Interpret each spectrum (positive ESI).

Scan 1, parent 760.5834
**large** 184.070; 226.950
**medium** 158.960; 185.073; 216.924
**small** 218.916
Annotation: Composition C42H83NO8P+; not identified further. This scan alone may not settle the call. Retention time: 9.0 min.

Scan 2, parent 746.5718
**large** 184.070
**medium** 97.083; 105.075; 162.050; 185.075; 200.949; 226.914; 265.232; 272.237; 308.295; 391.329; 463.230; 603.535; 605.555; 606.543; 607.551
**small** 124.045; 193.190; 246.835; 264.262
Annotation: Composition C41H81NO8P+; not identified further. Retention time: 7.9 min.

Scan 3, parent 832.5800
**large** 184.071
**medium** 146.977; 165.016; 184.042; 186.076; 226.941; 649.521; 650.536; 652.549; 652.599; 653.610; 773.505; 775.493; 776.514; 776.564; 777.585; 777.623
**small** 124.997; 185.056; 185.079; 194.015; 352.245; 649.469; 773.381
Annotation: Ion C48H83NO8P+, likely [M+H]+ of C48H82NO8P; structure open. Retention time: 8.6 min.
Fragment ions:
  165.016 C8H5O4+
  184.071 C5H15NO4P+
  185.056 C5H14O5P+
  185.079 C9H13O4+
  773.505 C45H74O8P+
  776.514 C44H75NO8P+
  776.564 C45H79NO7P+
  777.585 C46H82O7P+

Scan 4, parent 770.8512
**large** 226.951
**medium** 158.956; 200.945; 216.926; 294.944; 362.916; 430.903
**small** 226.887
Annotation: Probably not a sample metabolite as such: salt cluster ion, C11H7O18F6Na10+. This scan alone may not settle the call. Retention time: 9.7 min.

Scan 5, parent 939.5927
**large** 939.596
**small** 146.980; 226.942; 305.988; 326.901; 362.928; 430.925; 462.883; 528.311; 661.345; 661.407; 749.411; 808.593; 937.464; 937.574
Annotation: Tentative composition C51H88O13P+. This scan alone may not settle the call. Retention time: 8.6 min.

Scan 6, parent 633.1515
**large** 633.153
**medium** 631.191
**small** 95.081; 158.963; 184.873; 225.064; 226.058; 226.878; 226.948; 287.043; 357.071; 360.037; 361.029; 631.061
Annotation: Likely siloxane background ion. This scan alone may not settle the call. Retention time: 8.1 min.

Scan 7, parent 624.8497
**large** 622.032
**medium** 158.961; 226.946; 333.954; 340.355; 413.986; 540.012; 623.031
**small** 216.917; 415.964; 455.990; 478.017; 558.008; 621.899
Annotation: Likely inorganic or metal-containing ion. This scan alone may not settle the call. Retention time: 9.4 min.

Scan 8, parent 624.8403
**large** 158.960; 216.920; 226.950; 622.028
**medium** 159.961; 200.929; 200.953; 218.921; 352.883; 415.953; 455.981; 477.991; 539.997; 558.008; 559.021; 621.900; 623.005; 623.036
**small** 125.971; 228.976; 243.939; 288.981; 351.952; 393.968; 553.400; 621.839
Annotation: Likely inorganic or metal-containing ion. This scan alone may not settle the call. Retention time: 9.7 min.

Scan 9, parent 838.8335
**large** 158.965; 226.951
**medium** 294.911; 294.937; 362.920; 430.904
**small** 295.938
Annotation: Probably not a sample metabolite as such: salt cluster ion, C9H8O17F12P2Na7+. Retention time: 9.7 min.

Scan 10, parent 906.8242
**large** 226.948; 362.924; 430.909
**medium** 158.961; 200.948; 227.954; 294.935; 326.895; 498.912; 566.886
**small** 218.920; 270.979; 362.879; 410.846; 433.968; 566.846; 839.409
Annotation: Probably not a sample metabolite as such: salt cluster ion, C13H13O26Na14+. This scan alone may not settle the call. Retention time: 9.7 min.

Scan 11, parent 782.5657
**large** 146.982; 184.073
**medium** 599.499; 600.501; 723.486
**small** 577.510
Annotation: Tentative composition C42H82NNaO8P+. Retention time: 7.9 min.
Fragment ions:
  146.982 C2H5NaO4P+
  723.486 C39H73NaO8P+

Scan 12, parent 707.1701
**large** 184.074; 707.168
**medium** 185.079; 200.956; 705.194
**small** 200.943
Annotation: Likely siloxane background ion. This scan alone may not settle the call. Retention time: 8.6 min.

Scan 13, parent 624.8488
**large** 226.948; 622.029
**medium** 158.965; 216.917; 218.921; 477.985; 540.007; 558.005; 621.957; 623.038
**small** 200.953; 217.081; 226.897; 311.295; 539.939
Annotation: Likely inorganic or metal-containing ion. This scan alone may not settle the call. Retention time: 9.6 min.

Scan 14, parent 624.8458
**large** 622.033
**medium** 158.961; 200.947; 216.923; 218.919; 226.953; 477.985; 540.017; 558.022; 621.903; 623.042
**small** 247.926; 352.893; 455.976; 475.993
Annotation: Likely inorganic or metal-containing ion. This scan alone may not settle the call. Retention time: 9.3 min.

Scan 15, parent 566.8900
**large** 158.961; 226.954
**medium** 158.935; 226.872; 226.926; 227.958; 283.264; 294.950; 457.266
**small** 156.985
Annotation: Likely inorganic or metal-containing ion. Retention time: 9.4 min.

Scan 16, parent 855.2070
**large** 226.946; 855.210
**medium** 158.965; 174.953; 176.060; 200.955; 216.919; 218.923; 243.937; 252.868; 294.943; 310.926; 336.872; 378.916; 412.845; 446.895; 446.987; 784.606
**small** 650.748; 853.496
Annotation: Tentative composition C42H40NaO18+. This scan alone may not settle the call. Retention time: 9.3 min.

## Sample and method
Source given for the study: animalia
MS platform: maXis
Preparation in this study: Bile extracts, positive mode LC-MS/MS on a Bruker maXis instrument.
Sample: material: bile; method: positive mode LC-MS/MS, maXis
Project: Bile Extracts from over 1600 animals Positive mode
Tags: Bile Acids, Animals, Bile Salts
Accession: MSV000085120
